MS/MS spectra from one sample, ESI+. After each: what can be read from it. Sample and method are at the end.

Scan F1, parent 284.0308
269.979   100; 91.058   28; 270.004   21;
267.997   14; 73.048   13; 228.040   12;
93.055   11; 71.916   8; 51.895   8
Reads as inorganic or metal-containing ion. A better scan would help confirm this. Estimated probability 0.77. It comes off at 0.5 min.

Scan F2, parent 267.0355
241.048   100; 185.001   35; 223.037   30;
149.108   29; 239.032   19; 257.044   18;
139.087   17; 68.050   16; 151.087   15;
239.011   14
Likely iron adduct ion: FeC8H19O4S+. Estimated probability 0.80. It comes off at 0.5 min.

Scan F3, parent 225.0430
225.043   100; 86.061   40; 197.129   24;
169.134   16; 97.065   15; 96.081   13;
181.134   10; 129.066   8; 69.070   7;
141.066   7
By mass alone: 97.065 C6H9O+, 86.061 C4H8NO+, 69.070 C5H9+. No confident formula. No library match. It comes off at 0.4 min.

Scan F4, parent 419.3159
71.086   100 "C5H11+"; 149.023   85 "C8H5O3+"; 57.071   60 "C4H9+";
85.102   55 "C6H13+"; 223.236   8; 405.030   5;
163.866   5; 291.018   4
Ion C26H43O4+, likely [M+H]+ of C26H42O4; structure open. Likely class: Benzene and substituted derivatives. Estimated probability 0.97. It comes off at 0.1 min.
Structure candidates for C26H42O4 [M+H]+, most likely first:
- Diisononyl phthalate, CC(C)CCCCCCOC(=O)c1ccccc1C(=O)OCCCCCCC(C)C: 0.30
- Bis(3,5,5-trimethylhexyl) phthalate, CC(CCOC(=O)c1ccccc1C(=O)OCCC(C)CC(C)(C)C)CC(C)(C)C: 0.05
- bis(2,4-dimethylheptyl) benzene-1,2-dicarboxylate, CCCC(C)CC(C)COC(=O)c1ccccc1C(=O)OCC(C)CC(C)CCC: 0.03
- none of these: 0.62

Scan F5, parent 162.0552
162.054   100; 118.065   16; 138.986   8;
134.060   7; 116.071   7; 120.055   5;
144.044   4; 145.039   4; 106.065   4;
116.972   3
Ion C9H8NO2+, likely [M+H]+ of C9H7NO2; structure open. It comes off at 0.7 min.

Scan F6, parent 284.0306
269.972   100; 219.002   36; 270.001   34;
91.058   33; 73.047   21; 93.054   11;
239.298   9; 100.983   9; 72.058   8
Reads as inorganic or metal-containing ion. A better scan would help confirm this. Estimated probability 0.51. It comes off at 0.1 min.

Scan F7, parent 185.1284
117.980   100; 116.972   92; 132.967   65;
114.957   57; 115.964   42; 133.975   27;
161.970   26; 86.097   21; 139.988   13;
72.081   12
Composition C9H17N2O2+; not identified further. A better scan would help confirm this. Some main peaks are unassigned, so the spectrum may be mixed. It comes off at 0.5 min.

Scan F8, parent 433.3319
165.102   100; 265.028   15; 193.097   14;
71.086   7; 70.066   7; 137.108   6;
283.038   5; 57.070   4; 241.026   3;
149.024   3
Ion formula probably C27H45O4+. The call may need more than this one scan. Some main peaks are unassigned, so the spectrum may be mixed. It comes off at 0.5 min.

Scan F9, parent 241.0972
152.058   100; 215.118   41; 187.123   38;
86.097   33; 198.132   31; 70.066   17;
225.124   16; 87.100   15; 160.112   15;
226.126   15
Composition C14H13N2O2+; not identified further. A better scan would help confirm this. It comes off at 0.9 min.

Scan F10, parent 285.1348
110.072   100 "C5H8N3+"; 285.135   84 "C15H17N4O2+ precursor"; 212.118   36 "C13H14N3+ (loss of C2H3NO2)";
120.081   25 "C8H10N+"; 257.140   20 "C14H17N4O+ (loss of CO)"; 166.061   19 "C7H8N3O2+";
268.108   12 "C15H14N3O2+ (loss of NH3)"; 82.053   8; 83.061   7 "C4H7N2+";
138.066   3
[M+H]+ of C15H16N4O2; probably CYCLO(-HIS-PHE), O=C1NC(Cc2cnc[nH]2)C(=O)NC1Cc1ccccc1 or a near isomer. Likely class: Carboxylic acids and derivatives. Estimated probability 0.71. It comes off at 0.9 min.
Structure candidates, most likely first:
- CYCLO(-HIS-PHE), O=C1NC(Cc2cnc[nH]2)C(=O)NC1Cc1ccccc1 as [M+H]+: 0.71
- Phe-his, NC(Cc1ccccc1)C(=O)NC(Cc1cnc[nH]1)C(=O)O as [M+H-H2O]+: 0.09
- none of these: 0.20

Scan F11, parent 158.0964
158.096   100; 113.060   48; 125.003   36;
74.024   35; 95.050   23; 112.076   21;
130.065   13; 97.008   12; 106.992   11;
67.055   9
Precursor loses C2H4 to 130.065. By mass alone: 130.065 C9H8N+. Possible markers: 130.065 (indole methylene). No confident formula. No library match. It comes off at 0.7 min.

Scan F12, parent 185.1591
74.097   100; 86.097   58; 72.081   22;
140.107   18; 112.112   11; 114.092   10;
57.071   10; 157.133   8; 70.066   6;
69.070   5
No confident formula. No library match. It comes off at 0.6 min.

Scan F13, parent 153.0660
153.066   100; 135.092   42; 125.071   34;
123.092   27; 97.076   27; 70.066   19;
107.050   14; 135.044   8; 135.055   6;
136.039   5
Composition C7H9N2O2+; not identified further. It comes off at 0.9 min.

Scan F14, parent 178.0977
178.097   100 "C9H12N3O+ precursor"; 160.051   46; 161.070   44 "C9H9N2O+ (loss of NH3)";
136.076   7 "C8H10NO+ (loss of CH2N2)"; 133.076   7 "C8H9N2+ (loss of CH3NO)"; 88.022   6;
95.060   4 "C5H7N2+ (loss of C4H5NO)"; 119.049   3 "C8H7O+ (loss of CH5N3)"; 135.091   2 "C8H11N2+ (loss of HNCO)";
121.076   2
Ion formula probably C9H12N3O+. Estimated probability 0.76. It comes off at 0.5 min.

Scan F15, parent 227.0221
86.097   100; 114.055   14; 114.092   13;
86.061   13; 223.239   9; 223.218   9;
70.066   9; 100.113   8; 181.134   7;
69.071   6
No confident formula. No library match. It comes off at 0.1 min.

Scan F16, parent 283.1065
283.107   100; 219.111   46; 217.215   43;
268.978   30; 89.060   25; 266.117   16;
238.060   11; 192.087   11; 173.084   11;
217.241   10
Ion formula probably C14H16N2NaO3+. Another ion of the same compound would help confirm this. It comes off at 1.0 min.

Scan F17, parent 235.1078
120.081   100 "C8H10N+"; 207.113   29 "C11H15N2O2+ (loss of CO)"; 60.045   22 "C2H6NO+";
162.091   18 "C10H12NO+ (loss of C2H3NO2)"; 235.106   15 "C12H15N2O3+ precursor"; 87.056   9 "C3H7N2O+";
108.056   8; 144.081   7 "C10H10N+ (loss of C2H5NO3)"; 91.055   6 "C7H7+";
160.076   5 "C10H10NO+ (loss of C2H5NO2)"
[M+H]+ of C12H14N2O3; a weak lead is CYCLO(-PHE-SER), O=C1NC(Cc2ccccc2)C(=O)NC1CO or something close to it. Likely class: Carboxylic acids and derivatives. Estimated probability 0.62. It comes off at 1.0 min.
Structure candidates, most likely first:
- CYCLO(-PHE-SER), O=C1NC(Cc2ccccc2)C(=O)NC1CO as [M+H]+: 0.62
- Ser-phe, NC(CO)C(=O)NC(Cc1ccccc1)C(=O)O as [M+H-H2O]+: 0.06
- none of these: 0.32

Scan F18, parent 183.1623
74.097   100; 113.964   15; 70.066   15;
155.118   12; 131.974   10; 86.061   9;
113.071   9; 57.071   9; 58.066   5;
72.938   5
No confident formula. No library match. It comes off at 0.6 min.

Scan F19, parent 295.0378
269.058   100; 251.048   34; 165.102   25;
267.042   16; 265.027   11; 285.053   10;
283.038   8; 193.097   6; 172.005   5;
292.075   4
Precursor loses CO to 267.042, CH2O to 265.027, CO2 to 251.048. No confident formula. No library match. It comes off at 0.8 min.

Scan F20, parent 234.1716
227.022   100; 161.082   93 "C8H9N4+ (loss of C4H11N)"; 137.082   79 "C6H9N4+ (loss of C6H11N)";
178.109   44 "C8H12N5+ (loss of C4H8)"; 211.028   43; 57.071   36 "C4H9+";
220.016   23; 95.061   22 "C5H7N2+"; 234.171   19 "C12H20N5+ precursor";
179.092   11
Ion C12H20N5+, likely [M+H]+ of C12H19N5; structure open. Estimated probability 0.73. It comes off at 0.1 min.

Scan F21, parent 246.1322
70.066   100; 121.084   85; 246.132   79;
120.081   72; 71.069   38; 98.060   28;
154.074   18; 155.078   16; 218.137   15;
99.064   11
Composition C14H17N2O2+; not identified further. What was isolated is the M+1 isotope of that ion. Estimated probability 0.94. It comes off at 0.6 min.

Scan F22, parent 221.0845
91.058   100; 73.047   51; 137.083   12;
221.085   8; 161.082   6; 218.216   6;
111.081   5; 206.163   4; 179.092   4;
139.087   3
Reads as metal adduct ion. Estimated probability 0.97. It comes off at 0.1 min.

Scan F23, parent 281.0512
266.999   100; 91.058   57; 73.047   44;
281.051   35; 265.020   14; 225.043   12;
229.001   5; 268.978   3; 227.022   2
Reads as siloxane background ion. Estimated probability 0.95. It comes off at 0.2 min.

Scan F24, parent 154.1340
57.045   100 "C2H5N2+ (loss of C6H11N)"; 154.134   65 "C8H16N3+ precursor"; 98.072   38 "C4H8N3+ (loss of C4H8)";
70.066   20 "C4H8N+ (loss of C4H8N2)"; 113.108   14 "C6H13N2+ (loss of C2H3N)"; 57.071   12 "C4H9+ (loss of C4H7N3)";
96.081   4 "C6H10N+ (loss of C2H6N2)"; 71.061   4 "C3H7N2+ (loss of C5H9N)"
Ion C8H16N3+, likely [M+H]+ of C8H15N3; structure open. Estimated probability 0.89. It comes off at 0.2 min.

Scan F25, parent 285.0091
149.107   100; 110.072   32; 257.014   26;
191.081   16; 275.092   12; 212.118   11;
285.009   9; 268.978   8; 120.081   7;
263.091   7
Precursor loses CO to 257.014. No confident formula. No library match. It comes off at 0.5 min.

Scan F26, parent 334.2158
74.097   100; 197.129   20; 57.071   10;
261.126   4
Formula candidates: C15H32N3O3S+ (score 0.50, explains 60%); C23H28NO+ (score 0.17, explains 42%). Top candidate: [M+H]+ of C15H31N3O3S. If C15H32N3O3S+: main product ions: 261.126 C11H21N2O3S+, 197.129 C10H17N2O2+, 74.097 C4H12N+, 57.071 C4H9+. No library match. It comes off at 0.9 min.

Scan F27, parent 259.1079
146.060   100 "C9H8NO+"; 70.066   79 "C4H8N+"; 231.113   59 "C13H15N2O2+ (loss of CO)";
259.108   46 "C14H15N2O3+ precursor"; 241.097   39 "C14H13N2O2+ (loss of H2O)"; 162.055   24 "C9H8NO2+ (loss of C5H7NO)";
213.102   21 "C13H13N2O+ (loss of CH2O2)"; 125.071   20 "C6H9N2O+"; 86.061   18 "C4H8NO+";
134.060   17 "C8H8NO+"
Ion C14H15N2O3+, likely [M+H]+ of C14H14N2O3; structure open. Estimated probability 0.81. It comes off at 0.8 min.
Structure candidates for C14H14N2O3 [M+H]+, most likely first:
- O=C1NC(=Cc2ccc(O)cc2)C(=O)N2CCCC12 (in silico): 0.13
- O=C1C(=Cc2ccccc2)NC(=O)C2(O)CCCN12: 0.03
- none of these: 0.84

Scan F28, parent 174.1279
174.128   100 "C12H16N+ precursor"; 132.081   23 "C9H10N+ (loss of C3H6)"; 88.022   21;
118.065   8 "C8H8N+ (loss of C4H8)"; 159.104   7 "C11H13N+•"; 146.060   5;
167.055   3; 144.082   3 "C10H10N+ (loss of C2H6)"; 145.088   3 "C10H11N+•";
133.062   3
[M+H]+ of C12H15N; best candidate, uncertain: 2,2,4-Trimethyl-1,2-dihydroquinoline, CC1=CC(C)(C)Nc2ccccc21. Estimated probability 0.65. It comes off at 0.4 min.
Structure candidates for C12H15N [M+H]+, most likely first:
- 2,2,4-Trimethyl-1,2-dihydroquinoline, CC1=CC(C)(C)Nc2ccccc21: 0.65
- none of these: 0.35

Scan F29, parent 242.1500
86.097   100 "C5H12N+"; 197.129   100 "C10H17N2O2+ (loss of CH3NO)"; 84.045   50 "C4H6NO+";
129.066   42 "C5H9N2O2+"; 225.123   40 "C11H17N2O3+ (loss of NH3)"; 69.071   10 "C5H9+";
169.134   5 "C9H17N2O+ (loss of C2H3NO2)"; 141.066   3
[M+H]+ of C11H19N3O3; a weak lead is CC(C)CC1NC(=O)C(CCC(N)=O)NC1=O or something close to it. Likely class: Carboxylic acids and derivatives. Estimated probability 0.64. It comes off at 0.9 min.
Structure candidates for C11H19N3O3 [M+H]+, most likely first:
- CC(C)CC1NC(=O)C(CCC(N)=O)NC1=O: 0.64
- 3-(5-butan-2-yl-3,6-dioxopiperazin-2-yl)propanamide, CCC(C)C1NC(=O)C(CCC(N)=O)NC1=O (in silico): 0.03
- none of these: 0.33

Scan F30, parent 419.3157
71.086   100 "C5H11+"; 149.023   97 "C8H5O3+"; 57.071   58 "C4H9+";
85.102   45 "C6H13+"; 281.128   6; 96.089   5;
209.151   5
Ion C26H43O4+, likely [M+H]+ of C26H42O4; structure open. Likely class: Benzene and substituted derivatives. Estimated probability 0.98. It comes off at 0.5 min.
Structure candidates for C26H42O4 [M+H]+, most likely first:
- Diisononyl phthalate, CC(C)CCCCCCOC(=O)c1ccccc1C(=O)OCCCCCCC(C)C: 0.30
- Bis(3,5,5-trimethylhexyl) phthalate, CC(CCOC(=O)c1ccccc1C(=O)OCCC(C)CC(C)(C)C)CC(C)(C)C: 0.05
- bis(2,4-dimethylheptyl) benzene-1,2-dicarboxylate, CCCC(C)CC(C)COC(=O)c1ccccc1C(=O)OCC(C)CC(C)CCC: 0.03
- none of these: 0.62

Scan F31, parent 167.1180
125.082   100; 167.118   62 "C9H15N2O+ precursor"; 139.123   33 "C8H15N2+ (loss of CO)";
84.081   28 "C5H10N+ (loss of C4H5NO)"; 70.066   16 "C4H8N+ (loss of C5H7NO)"; 68.050   13 "C4H6N+ (loss of C5H9NO)";
139.087   12 "C7H11N2O+ (loss of C2H4)"; 111.067   9; 82.065   9 "C5H8N+ (loss of C4H7NO)";
150.091   8 "C9H12NO+ (loss of NH3)"
Composition C9H15N2O+; not identified further. Estimated probability 0.99. It comes off at 0.4 min.

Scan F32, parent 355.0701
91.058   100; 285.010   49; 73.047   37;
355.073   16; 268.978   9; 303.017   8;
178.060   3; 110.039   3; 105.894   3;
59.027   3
Reads as siloxane background ion. Estimated probability 0.95. It comes off at 0.4 min.

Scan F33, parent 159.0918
159.092   100 "C10H11N2+ precursor"; 132.081   13 "C9H10N+ (loss of HCN)"; 81.045   13 "C4H5N2+ (loss of C6H6)";
55.935   9; 146.961   6; 128.951   5;
131.069   4; 130.065   4 "C9H8N+ (loss of CH3N)"; 153.956   3;
91.055   3 "C7H7+ (loss of C3H4N2)"
Ion C10H11N2+, likely [M+H]+ of C10H10N2; structure open. Estimated probability 0.73. It comes off at 0.8 min.

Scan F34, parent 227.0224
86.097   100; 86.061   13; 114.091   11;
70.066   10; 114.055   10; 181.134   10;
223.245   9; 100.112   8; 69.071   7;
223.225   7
No confident formula. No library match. It comes off at 0.5 min.

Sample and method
Source: Bacillus subtilis
Treatment: untreated control
Study: ChemProp2-Xenobiotic Metabolism
MassIVE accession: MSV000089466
